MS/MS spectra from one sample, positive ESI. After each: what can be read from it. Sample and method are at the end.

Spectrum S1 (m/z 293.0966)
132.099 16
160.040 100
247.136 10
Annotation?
[M+H]+ of C10H16N2O8, probably EDTA, O=C(O)CN(CCN(CC(=O)O)CC(=O)O)CC(=O)O. This scan alone may not settle the call. Estimated probability 0.87. Retention time: 117 s.
Candidates for C10H16N2O8 [M+H]+, with the chance of each: EDTA, O=C(O)CN(CCN(CC(=O)O)CC(=O)O)CC(=O)O, p=87% | something else, p=13%

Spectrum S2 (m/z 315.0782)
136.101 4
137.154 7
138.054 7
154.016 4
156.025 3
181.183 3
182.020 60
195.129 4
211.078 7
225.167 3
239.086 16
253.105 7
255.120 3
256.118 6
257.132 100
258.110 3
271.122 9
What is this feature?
Composition C10H16N2NaO8+; not identified further. This scan alone may not settle the call. Some main peaks are unassigned, so the spectrum may be mixed. Retention time: 120 s.

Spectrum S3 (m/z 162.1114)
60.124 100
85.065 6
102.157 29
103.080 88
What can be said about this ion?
Tentative composition C7H16NO3+. This scan alone may not settle the call. Some main peaks are unassigned, so the spectrum may be mixed. Retention time: 122 s.

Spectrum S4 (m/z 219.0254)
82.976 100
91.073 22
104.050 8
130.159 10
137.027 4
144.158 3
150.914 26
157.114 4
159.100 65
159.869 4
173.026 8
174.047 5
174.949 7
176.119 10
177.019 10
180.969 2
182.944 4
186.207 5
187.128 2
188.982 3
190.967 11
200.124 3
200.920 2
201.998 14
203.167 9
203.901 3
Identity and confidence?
Reads as inorganic or metal-containing ion. This scan alone may not settle the call. Estimated probability 0.76. Retention time: 122 s.

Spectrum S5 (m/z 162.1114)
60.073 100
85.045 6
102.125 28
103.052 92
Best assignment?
Tentative composition C7H16NO3+. This scan alone may not settle the call. Some main peaks are unassigned, so the spectrum may be mixed. Retention time: 123 s.

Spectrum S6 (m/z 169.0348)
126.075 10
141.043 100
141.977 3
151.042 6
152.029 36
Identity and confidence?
Tentative composition C5H5N4O3+. This scan alone may not settle the call. Retention time: 199 s.

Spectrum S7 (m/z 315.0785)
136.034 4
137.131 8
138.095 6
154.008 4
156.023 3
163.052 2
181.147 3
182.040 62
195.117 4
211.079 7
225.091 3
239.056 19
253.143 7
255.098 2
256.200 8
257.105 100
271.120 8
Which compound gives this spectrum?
Tentative composition C10H16N2NaO8+. This scan alone may not settle the call. Some main peaks are unassigned, so the spectrum may be mixed. Retention time: 216 s.

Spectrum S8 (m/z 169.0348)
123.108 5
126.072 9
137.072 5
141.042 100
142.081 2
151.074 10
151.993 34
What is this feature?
[M+H]+ of C5H4N4O3, probably Uric acid, O=c1[nH]c(=O)c2[nH]c(O)nc2[nH]1. This scan alone may not settle the call. Estimated probability 0.77. Retention time: 223 s.
Candidates for C5H4N4O3 [M+H]+, with the chance of each: Uric acid, O=c1[nH]c(=O)c2[nH]c(O)nc2[nH]1, p=77% | something else, p=23%

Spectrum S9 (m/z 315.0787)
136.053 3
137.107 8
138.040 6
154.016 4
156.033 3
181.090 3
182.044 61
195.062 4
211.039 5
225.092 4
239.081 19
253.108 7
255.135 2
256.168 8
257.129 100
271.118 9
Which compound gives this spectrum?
Tentative composition C10H16N2NaO8+. This scan alone may not settle the call. Some main peaks are unassigned, so the spectrum may be mixed. Retention time: 258 s.

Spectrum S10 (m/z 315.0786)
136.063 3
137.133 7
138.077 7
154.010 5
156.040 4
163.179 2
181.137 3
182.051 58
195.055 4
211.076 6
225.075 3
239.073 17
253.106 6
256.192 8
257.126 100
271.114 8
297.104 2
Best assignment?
Tentative composition C10H16N2NaO8+. This scan alone may not settle the call. Some main peaks are unassigned, so the spectrum may be mixed. Retention time: 284 s.

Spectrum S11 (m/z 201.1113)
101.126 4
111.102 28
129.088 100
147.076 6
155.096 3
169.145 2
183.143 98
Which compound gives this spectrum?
Tentative composition C10H17O4+. This scan alone may not settle the call. Some main peaks are unassigned, so the spectrum may be mixed. Retention time: 302 s.

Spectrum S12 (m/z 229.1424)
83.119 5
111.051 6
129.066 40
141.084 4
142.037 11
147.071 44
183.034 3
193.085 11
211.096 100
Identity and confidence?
Tentative composition C12H21O4+. This scan alone may not settle the call. Some main peaks are unassigned, so the spectrum may be mixed. Retention time: 312 s.

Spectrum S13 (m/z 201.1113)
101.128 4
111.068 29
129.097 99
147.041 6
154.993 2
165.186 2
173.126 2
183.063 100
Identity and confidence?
Tentative composition C10H17O4+. This scan alone may not settle the call. Some main peaks are unassigned, so the spectrum may be mixed. Retention time: 323 s.

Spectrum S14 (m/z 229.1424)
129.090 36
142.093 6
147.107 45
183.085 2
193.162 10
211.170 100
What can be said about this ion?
Tentative composition C12H21O4+. This scan alone may not settle the call. Some main peaks are unassigned, so the spectrum may be mixed. Retention time: 351 s.

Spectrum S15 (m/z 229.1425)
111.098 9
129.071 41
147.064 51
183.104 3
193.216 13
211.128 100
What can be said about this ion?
Tentative composition C12H21O4+. This scan alone may not settle the call. Some main peaks are unassigned, so the spectrum may be mixed. Retention time: 427 s.

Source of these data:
Acquired on: LTQ Orbitrap Velos (Thermo Scientific)
Study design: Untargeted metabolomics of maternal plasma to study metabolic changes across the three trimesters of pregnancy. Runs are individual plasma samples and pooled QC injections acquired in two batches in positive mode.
Run type: pooled QC
Data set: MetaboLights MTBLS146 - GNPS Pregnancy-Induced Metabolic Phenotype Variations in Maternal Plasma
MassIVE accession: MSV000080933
